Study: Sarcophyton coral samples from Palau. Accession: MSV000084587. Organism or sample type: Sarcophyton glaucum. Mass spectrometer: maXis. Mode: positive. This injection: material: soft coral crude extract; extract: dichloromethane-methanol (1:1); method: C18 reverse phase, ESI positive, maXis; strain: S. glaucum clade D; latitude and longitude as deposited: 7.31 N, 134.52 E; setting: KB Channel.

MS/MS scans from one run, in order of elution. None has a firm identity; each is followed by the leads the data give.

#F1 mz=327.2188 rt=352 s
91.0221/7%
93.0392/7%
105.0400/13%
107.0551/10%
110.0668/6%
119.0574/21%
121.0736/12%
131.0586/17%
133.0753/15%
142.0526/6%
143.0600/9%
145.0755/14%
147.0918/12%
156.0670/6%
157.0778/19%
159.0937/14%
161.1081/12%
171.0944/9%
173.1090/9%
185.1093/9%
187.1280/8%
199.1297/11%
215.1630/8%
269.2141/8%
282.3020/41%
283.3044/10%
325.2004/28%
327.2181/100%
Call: Tentative composition C19H27N4O+. This scan alone may not settle the call.

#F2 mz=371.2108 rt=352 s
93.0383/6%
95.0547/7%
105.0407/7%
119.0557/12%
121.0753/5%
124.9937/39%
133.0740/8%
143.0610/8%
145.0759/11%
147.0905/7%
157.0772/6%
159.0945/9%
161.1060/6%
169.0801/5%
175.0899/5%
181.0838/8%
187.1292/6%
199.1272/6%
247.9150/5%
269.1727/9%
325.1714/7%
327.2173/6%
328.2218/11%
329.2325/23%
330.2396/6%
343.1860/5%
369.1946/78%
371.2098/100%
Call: Formula: undetermined. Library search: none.

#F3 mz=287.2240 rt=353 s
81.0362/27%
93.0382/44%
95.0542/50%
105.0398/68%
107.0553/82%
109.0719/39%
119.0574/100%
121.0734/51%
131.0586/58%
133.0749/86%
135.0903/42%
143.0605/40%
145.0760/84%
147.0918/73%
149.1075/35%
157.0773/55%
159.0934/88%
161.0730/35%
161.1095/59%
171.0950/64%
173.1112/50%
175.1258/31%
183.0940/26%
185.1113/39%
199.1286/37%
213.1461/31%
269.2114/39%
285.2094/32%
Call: By mass alone: 149.1075 C9H13N2+, 143.0605 C9H7N2+. Formula: undetermined. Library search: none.

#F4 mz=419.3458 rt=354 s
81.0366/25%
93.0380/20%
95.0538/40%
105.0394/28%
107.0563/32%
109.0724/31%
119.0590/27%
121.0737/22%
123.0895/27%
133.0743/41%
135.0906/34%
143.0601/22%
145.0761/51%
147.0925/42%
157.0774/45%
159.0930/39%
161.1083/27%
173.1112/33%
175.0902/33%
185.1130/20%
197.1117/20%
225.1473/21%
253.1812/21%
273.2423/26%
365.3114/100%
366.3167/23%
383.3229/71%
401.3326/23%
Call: Neutral losses: 2 H2O to 383.3229. By mass alone: 143.0601 C9H7N2+. Formula: undetermined. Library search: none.

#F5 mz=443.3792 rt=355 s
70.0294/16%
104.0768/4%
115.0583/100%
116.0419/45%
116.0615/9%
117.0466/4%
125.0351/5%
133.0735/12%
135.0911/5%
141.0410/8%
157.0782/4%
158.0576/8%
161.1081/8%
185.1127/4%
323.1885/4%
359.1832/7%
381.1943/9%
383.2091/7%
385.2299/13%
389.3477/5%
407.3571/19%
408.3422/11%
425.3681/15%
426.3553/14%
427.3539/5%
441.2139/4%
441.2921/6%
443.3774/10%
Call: Neutral losses: H2O to 425.3681, H2O + NH3 to 408.3422, 2 H2O to 407.3571. By mass alone: 125.0351 C5H5N2O2+. Formula: undetermined. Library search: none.

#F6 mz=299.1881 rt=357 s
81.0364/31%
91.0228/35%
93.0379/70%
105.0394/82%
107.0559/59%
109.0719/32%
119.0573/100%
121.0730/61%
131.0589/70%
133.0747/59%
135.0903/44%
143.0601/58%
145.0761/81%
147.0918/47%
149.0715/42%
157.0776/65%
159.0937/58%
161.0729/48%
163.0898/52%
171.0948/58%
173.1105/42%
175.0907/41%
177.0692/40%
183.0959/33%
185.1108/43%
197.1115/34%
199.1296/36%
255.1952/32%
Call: By mass alone: 143.0601 C9H7N2+. Formula: undetermined. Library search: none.

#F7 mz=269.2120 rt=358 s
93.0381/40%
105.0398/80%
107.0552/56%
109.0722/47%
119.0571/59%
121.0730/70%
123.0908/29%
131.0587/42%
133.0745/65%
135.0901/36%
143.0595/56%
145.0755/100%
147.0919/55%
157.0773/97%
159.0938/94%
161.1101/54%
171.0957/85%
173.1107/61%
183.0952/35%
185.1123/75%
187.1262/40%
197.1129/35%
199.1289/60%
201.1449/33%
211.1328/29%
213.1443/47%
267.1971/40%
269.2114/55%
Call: Formula: undetermined. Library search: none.

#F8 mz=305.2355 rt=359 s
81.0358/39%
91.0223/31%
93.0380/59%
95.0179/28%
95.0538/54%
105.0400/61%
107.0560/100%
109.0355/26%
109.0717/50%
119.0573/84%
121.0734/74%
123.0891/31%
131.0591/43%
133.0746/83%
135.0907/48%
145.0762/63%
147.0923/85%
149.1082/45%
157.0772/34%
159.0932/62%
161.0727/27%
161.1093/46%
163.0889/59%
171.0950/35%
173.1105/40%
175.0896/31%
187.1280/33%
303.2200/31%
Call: Formula: undetermined. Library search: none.
